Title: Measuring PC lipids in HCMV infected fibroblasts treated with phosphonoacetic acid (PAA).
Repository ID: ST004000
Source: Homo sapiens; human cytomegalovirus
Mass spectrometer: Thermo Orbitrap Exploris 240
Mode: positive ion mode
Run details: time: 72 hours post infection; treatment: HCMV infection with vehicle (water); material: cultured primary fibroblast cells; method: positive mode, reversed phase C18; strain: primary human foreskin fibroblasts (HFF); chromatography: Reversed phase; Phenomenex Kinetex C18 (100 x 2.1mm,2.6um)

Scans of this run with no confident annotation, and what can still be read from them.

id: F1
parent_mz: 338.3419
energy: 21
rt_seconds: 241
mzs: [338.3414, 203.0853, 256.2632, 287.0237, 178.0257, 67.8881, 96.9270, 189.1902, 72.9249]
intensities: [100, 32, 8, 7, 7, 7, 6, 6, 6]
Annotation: Tentative composition C22H44NO+. This scan alone may not settle the call.

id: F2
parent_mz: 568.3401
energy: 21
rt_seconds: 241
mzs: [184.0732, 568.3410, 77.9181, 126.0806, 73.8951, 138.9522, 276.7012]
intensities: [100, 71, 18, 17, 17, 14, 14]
ann: ["C5H15NO4P+", "C30H51NO7P+ (precursor)", null, null, null, null, null]
Annotation: A weak lead: LPC 22:6, C30H50NO7P, [M+H]+. Estimated probability 0.66.

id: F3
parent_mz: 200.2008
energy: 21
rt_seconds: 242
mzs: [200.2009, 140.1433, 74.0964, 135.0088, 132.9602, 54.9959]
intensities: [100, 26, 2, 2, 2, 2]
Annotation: Unassigned.

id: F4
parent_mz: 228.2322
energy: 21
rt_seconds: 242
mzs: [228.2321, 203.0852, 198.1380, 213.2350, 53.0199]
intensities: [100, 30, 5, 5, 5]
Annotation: Ion formula C14H30NO+; adduct and structure open. This scan alone may not settle the call.

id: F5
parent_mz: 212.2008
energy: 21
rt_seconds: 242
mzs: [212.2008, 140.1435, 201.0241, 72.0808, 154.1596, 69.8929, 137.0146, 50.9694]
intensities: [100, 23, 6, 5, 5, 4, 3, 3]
ann: ["C13H26NO+ (precursor)", "C9H18N+ (loss of C4H8O)", null, "C4H10N+", "C10H20N+ (loss of C3H6O)", null, null, null]
Annotation: C13H26NO+; most likely C13H25NO as [M+H]+. No structure assigned. Estimated probability 0.77.

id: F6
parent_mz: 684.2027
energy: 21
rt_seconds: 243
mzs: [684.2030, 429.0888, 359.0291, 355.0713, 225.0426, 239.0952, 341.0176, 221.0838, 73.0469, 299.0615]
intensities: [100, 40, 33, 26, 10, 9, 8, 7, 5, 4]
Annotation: Likely siloxane background ion. Estimated probability 0.95.

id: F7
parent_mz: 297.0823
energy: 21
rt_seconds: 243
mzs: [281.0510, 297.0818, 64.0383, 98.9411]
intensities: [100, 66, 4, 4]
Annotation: Likely siloxane background ion. This scan alone may not settle the call. Estimated probability 0.93.

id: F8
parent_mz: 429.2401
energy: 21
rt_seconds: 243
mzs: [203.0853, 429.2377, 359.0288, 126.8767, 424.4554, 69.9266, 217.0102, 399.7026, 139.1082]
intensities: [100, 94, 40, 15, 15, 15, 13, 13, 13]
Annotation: Likely siloxane background ion. This scan alone may not settle the call. Estimated probability 0.93.
